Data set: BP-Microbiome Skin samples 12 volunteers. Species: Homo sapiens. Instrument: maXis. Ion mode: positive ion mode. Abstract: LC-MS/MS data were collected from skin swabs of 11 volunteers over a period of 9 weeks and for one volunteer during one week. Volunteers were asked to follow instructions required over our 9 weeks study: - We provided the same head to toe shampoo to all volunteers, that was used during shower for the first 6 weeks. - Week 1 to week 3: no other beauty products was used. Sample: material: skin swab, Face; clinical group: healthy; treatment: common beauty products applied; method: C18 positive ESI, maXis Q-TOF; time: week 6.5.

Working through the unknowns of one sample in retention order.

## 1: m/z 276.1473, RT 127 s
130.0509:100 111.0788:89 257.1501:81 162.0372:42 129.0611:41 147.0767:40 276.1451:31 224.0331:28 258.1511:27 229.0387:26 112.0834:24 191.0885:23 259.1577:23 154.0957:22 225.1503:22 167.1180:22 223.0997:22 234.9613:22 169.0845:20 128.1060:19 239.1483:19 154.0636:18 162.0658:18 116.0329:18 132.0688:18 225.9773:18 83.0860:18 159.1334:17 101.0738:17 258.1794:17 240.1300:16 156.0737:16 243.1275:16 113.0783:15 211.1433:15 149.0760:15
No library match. No formula scored well. By mass alone: 83.0860 C6H11+.

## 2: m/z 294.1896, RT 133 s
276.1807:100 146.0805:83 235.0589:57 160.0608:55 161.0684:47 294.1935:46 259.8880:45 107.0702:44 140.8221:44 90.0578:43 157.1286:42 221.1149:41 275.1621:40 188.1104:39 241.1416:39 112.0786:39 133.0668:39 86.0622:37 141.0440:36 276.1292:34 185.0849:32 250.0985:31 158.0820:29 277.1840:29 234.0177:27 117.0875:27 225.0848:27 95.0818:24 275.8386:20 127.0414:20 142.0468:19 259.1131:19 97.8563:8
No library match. No formula scored well. By mass alone: 146.0805 C6H12NO3+, 107.0702 C4H11O3+.

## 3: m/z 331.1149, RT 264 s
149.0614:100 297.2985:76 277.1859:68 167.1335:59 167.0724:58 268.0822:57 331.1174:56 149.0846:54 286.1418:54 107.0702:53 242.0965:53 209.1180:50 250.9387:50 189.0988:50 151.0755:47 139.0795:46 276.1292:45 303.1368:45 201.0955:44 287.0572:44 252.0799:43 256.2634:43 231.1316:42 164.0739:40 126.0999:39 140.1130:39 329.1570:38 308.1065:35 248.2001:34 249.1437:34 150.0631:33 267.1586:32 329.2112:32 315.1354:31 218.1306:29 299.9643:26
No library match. No formula scored well. By mass alone: 107.0702 C4H11O3+.

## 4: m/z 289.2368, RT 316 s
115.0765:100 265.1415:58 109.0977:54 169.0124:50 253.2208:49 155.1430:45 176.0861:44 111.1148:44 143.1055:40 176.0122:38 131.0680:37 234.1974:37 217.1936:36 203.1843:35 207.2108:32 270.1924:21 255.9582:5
Ion formula probably C16H33O4+. Some main peaks are unassigned, so the spectrum may be mixed.

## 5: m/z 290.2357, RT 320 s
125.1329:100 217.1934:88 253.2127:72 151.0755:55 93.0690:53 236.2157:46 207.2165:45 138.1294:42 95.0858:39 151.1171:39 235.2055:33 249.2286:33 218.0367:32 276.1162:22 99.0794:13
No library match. No formula scored well. By mass alone: 125.1329 C9H17+.

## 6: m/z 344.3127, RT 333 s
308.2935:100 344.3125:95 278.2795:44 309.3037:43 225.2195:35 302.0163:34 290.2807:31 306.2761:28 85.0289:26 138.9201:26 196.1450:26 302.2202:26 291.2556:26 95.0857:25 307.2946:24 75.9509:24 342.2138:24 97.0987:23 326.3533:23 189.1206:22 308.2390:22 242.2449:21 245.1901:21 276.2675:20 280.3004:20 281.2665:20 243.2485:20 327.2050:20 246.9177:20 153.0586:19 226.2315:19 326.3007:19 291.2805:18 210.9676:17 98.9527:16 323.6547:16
Ion formula C20H42NO3+; adduct and structure open. A better scan would help confirm this.

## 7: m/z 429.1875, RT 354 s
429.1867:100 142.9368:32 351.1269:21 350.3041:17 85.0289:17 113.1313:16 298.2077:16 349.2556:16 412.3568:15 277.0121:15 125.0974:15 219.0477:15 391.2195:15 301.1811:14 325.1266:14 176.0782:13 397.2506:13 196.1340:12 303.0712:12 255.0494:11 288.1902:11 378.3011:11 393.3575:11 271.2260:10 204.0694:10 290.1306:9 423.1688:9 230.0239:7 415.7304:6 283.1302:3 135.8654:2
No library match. No formula scored well. Neutral losses: C6H10O4 to 283.1302. By mass alone: 125.0974 C8H13O+, 113.1313 C8H17+, 85.0289 C4H5O2+.

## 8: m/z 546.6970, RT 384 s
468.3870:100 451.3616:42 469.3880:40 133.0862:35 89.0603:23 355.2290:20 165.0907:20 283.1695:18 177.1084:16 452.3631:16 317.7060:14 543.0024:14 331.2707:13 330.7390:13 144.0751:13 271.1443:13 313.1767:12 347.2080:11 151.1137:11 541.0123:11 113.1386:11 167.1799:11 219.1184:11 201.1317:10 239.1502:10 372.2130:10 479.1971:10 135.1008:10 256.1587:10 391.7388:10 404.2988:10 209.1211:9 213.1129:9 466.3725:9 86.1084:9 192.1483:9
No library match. No formula scored well. By mass alone: 167.1799 C12H23+, 144.0751 C5H10N3O2+, 135.1008 C6H15O3+, 89.0603 C4H9O2+. Commonly read as 89.0603 (polyethylene glycol unit), though other structures fit.
